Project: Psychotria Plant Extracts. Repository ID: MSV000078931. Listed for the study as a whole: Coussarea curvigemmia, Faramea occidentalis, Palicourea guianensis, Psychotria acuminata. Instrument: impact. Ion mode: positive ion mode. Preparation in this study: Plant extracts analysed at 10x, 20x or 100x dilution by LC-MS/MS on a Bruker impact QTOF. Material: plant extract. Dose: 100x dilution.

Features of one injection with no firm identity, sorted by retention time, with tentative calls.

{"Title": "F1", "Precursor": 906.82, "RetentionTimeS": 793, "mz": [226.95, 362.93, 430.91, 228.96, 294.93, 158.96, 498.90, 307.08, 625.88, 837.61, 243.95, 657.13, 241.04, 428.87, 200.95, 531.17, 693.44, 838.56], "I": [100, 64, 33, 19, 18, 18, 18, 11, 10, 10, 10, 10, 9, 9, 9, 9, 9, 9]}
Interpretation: Reads as salt cluster ion (C13H13O26Na14+). A better scan would help confirm this. (p = 0.84)

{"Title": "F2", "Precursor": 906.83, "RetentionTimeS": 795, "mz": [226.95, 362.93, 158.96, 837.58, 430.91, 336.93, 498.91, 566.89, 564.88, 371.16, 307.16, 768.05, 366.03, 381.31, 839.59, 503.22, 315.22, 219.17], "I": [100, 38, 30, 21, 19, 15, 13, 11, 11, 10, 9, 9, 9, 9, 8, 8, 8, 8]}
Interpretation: Reads as salt cluster ion (C13H13O26Na14+). A better scan would help confirm this. (p = 0.88)

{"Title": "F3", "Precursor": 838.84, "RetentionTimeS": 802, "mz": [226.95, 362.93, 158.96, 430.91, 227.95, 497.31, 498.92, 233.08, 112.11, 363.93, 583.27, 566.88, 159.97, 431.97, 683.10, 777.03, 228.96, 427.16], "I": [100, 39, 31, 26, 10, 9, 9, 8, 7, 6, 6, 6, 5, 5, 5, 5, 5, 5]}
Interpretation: Reads as salt cluster ion (C12H8O20F6Na11+). (p = 0.89)
